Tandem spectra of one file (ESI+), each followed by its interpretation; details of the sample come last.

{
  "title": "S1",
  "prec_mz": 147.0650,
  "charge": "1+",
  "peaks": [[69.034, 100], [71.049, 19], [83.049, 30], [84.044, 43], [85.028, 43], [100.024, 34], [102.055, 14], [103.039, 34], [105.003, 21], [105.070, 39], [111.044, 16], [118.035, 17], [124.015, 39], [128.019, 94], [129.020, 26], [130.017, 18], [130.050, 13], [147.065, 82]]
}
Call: Composition C6H11O4+; not identified further. Observed at 0.7 min.

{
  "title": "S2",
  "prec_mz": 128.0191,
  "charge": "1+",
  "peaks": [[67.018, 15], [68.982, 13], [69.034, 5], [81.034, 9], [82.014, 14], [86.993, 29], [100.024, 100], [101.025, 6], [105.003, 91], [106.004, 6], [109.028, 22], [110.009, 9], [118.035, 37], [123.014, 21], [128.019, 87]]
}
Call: Probably not a sample metabolite as such: magnesium adduct ion, MgC3H6NO3+. Observed at 0.8 min.

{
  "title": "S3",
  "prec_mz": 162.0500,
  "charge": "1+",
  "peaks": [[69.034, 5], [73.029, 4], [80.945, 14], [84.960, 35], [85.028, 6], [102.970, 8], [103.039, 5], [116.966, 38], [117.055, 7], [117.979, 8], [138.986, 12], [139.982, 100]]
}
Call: No formula scored well. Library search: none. Observed at 0.8 min.

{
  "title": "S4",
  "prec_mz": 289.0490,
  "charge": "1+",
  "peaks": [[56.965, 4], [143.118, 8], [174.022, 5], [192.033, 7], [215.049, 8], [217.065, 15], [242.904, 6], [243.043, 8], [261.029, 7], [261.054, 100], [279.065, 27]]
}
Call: Mass differences fit CO to 261.054. No formula scored well. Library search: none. Observed at 0.8 min.

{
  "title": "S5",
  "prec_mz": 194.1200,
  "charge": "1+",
  "peaks": [[58.066, 17, "C3H8N+"], [89.060, 9], [100.024, 2], [107.049, 2, "C7H7O+"], [135.044, 54, "C8H7O2+"], [170.973, 3], [194.118, 100, "C11H16NO2+ precursor"]]
}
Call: C11H16NO2+; most likely C11H15NO2 as [M+H]+. No structure assigned. Observed at 0.8 min.
Candidates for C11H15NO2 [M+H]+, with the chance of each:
20% Butyl 4-aminobenzoate, CCCCOC(=O)c1ccc(N)cc1
4% pentyl pyridine-4-carboxylate, CCCCCOC(=O)c1ccncc1
76% other

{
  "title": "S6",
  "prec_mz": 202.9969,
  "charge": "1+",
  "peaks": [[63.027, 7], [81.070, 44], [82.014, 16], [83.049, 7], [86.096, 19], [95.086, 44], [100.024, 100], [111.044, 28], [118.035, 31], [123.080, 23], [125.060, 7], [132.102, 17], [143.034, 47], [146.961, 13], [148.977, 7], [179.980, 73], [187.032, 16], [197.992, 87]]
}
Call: No formula scored well. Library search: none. Observed at 0.7 min.

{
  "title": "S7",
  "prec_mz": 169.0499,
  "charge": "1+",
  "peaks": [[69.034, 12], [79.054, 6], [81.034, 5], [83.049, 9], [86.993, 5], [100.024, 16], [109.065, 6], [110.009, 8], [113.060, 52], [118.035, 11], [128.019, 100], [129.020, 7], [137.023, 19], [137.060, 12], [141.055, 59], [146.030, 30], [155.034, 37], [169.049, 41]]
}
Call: Mass differences fit CO to 141.055, CH4O to 137.023. By mass alone: 141.055 C7H9O3+, 113.060 C6H9O2+, 109.065 C7H9O+, 83.049 C5H7O+, 79.054 C6H7+, 69.034 C4H5O+. No formula scored well. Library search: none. Observed at 0.8 min.

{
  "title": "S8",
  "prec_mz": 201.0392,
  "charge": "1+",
  "peaks": [[69.034, 14, "C4H5O+"], [84.960, 5], [85.029, 15, "C4H5O2+"], [113.023, 29, "C5H5O3+"], [125.023, 100, "C6H5O3+"], [128.951, 24], [131.975, 18], [141.055, 6], [142.026, 13, "C6H6O4+•"], [146.962, 19], [147.065, 4], [149.985, 6], [155.975, 16], [156.984, 5], [158.961, 5], [169.013, 38, "C7H5O5+"], [177.956, 16], [201.039, 12, "C8H9O6+ precursor"]]
}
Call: C8H9O6+; most likely C8H8O6 as [M+H]+. No structure assigned. Observed at 0.9 min.

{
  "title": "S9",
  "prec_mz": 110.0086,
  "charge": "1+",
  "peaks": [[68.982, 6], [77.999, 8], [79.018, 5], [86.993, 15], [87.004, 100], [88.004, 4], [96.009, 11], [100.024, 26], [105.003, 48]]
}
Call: Probably not a sample metabolite as such: magnesium adduct ion, MgC3H4NO2+. Observed at 0.8 min.

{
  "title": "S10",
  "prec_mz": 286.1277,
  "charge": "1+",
  "peaks": [[54.068, 1], [82.065, 2, "C5H8N+"], [92.928, 2], [99.044, 8, "C5H7O2+"], [114.091, 2, "C6H12NO+"], [116.070, 3, "C5H10NO2+"], [128.071, 7, "C6H10NO2+"], [139.071, 2], [151.075, 2, "C9H11O2+"], [152.071, 3, "C8H10NO2+"], [166.086, 3, "C9H12NO2+"], [180.102, 2, "C10H14NO2+"], [189.042, 2], [198.112, 11, "C10H16NO3+"], [201.776, 2], [226.107, 23, "C11H16NO4+"], [240.906, 6], [286.128, 100, "C13H20NO6+ precursor"]]
}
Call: Tentative composition C13H20NO6+. A better scan would help confirm this. Observed at 0.9 min.

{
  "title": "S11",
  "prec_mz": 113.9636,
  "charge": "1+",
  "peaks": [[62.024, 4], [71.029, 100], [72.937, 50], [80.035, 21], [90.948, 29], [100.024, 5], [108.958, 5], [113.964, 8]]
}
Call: Probably not a sample metabolite as such: iron adduct ion, FeC2H4NO+. A better scan would help confirm this. Observed at 0.8 min.

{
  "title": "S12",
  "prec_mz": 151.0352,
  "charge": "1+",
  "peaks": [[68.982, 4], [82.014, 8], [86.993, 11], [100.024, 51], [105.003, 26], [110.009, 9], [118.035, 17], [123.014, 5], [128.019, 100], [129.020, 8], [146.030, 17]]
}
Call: Probably not a sample metabolite as such: magnesium adduct ion, MgC5H7N2O2+. Observed at 0.6 min.

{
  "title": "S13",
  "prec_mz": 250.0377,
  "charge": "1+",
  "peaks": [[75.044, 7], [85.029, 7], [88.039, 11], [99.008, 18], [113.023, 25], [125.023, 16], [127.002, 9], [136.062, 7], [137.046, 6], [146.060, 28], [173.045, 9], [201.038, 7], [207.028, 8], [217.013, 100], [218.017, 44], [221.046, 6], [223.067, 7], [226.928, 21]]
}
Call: Tentative composition C8H12NO6S+. Another ion of the same compound would help confirm this. Much of the strong signal is not assigned to this ion. Observed at 0.7 min.

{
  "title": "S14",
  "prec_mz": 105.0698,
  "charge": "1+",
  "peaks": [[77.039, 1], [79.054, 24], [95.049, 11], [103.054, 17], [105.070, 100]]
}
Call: Composition C8H9+; not identified further. Observed at 0.6 min.

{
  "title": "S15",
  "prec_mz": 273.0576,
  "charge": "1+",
  "peaks": [[88.076, 5], [105.071, 5], [122.097, 8], [127.040, 6, "C6H7O3+"], [128.107, 5], [153.016, 29, "C5H6NaO4+"], [155.032, 4, "C5H8NaO4+"], [204.929, 12], [211.058, 6, "C8H12NaO5+"], [221.931, 7], [222.939, 5], [227.054, 13], [232.924, 12], [241.032, 100, "C8H10NaO7+"], [242.035, 6], [249.925, 8], [255.151, 5], [273.058, 19, "C9H14NaO8+ precursor"]]
}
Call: C9H14NaO8+; most likely C9H14O8 as [M+Na]+. No structure assigned. Another ion of the same compound would help confirm this. Observed at 0.7 min.

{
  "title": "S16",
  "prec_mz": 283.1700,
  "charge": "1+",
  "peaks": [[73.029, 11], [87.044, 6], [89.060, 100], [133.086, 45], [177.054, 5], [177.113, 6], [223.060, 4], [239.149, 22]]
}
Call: By mass alone: 89.060 C4H9O2+, 87.044 C4H7O2+, 73.029 C3H5O2+. Commonly read as 89.060 (polyethylene glycol unit), though other structures fit. No formula scored well. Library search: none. Observed at 0.9 min.

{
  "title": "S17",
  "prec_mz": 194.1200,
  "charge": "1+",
  "peaks": [[58.066, 18, "C3H8N+"], [89.060, 12], [91.054, 7, "C7H7+"], [100.024, 5], [107.049, 3, "C7H7O+"], [118.035, 2], [130.016, 6], [133.086, 2], [135.044, 56, "C8H7O2+"], [147.117, 2], [170.973, 3], [177.102, 2], [194.117, 100, "C11H16NO2+ precursor"]]
}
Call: C11H16NO2+; most likely C11H15NO2 as [M+H]+. No structure assigned. Observed at 0.6 min.
Candidates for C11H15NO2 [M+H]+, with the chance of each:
20% Butyl 4-aminobenzoate, CCCCOC(=O)c1ccc(N)cc1
4% pentyl pyridine-4-carboxylate, CCCCCOC(=O)c1ccncc1
76% other

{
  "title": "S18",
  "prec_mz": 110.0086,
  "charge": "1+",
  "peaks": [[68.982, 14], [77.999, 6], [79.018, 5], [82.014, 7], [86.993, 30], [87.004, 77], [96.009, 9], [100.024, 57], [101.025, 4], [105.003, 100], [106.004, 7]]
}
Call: Probably not a sample metabolite as such: magnesium adduct ion, MgC3H4NO2+. Observed at 0.6 min.

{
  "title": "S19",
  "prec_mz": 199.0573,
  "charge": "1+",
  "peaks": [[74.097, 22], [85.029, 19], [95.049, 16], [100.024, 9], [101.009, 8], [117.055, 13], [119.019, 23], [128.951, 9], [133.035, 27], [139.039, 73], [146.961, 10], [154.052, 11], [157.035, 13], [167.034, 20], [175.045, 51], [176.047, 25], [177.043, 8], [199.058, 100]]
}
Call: Composition C7H12NaO5+; not identified further. A better scan would help confirm this. Observed at 0.5 min.

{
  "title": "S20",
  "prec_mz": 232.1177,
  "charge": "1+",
  "peaks": [[60.081, 5, "C3H10N+"], [72.081, 51, "C4H10N+"], [73.084, 4], [85.028, 37, "C4H5O2+"], [86.097, 48, "C5H12N+"], [87.100, 4], [113.023, 4, "C5H5O3+"], [127.039, 100, "C6H7O3+"], [132.102, 5, "C6H14NO2+"], [169.050, 50, "C8H9O4+"], [173.080, 8, "C8H13O4+"], [187.060, 69, "C8H11O5+"], [208.954, 9]]
}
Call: C10H18NO5+; most likely C10H17NO5 as [M+H]+. No structure assigned. Likely class: Carboxylic acids and derivatives. A better scan would help confirm this. Observed at 0.8 min.

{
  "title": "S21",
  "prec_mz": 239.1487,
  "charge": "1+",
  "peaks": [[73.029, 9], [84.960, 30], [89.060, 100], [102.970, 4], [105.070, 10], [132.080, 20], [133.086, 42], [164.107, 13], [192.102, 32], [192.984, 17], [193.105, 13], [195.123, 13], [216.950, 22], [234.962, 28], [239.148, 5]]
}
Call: Composition C10H23O6+; not identified further. A better scan would help confirm this. Observed at 0.7 min.

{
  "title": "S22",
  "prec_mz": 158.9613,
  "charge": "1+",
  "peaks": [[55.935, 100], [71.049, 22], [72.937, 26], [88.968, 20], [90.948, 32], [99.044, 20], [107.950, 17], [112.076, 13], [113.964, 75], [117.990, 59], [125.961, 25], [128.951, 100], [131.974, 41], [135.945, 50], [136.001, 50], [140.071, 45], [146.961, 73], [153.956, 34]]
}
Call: Reads as inorganic or metal-containing ion. Observed at 0.6 min.

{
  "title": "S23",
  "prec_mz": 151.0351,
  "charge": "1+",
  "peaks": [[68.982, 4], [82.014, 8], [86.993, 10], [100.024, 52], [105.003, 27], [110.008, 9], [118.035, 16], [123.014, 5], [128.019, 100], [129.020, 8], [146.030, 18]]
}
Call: Probably not a sample metabolite as such: magnesium adduct ion, MgC5H7N2O2+. Observed at 0.8 min.

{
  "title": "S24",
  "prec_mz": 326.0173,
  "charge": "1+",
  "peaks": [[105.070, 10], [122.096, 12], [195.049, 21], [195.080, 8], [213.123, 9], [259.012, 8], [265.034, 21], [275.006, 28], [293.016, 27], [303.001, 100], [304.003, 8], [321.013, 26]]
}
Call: By mass alone: 122.096 C8H12N+, 105.070 C8H9+. No formula scored well. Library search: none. Observed at 0.7 min.

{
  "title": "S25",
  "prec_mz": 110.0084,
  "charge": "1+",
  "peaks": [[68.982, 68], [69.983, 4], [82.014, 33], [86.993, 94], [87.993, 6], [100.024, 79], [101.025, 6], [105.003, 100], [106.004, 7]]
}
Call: Probably not a sample metabolite as such: magnesium adduct ion, MgC3H4NO2+. Observed at 0.2 min.

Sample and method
Source given for the study: environmental samples
Acquired on: Q Exactive
Preparation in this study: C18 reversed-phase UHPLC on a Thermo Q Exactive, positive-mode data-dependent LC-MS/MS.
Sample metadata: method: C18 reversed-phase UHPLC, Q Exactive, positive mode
Data set: EMP 500 Metabolomics
Tags: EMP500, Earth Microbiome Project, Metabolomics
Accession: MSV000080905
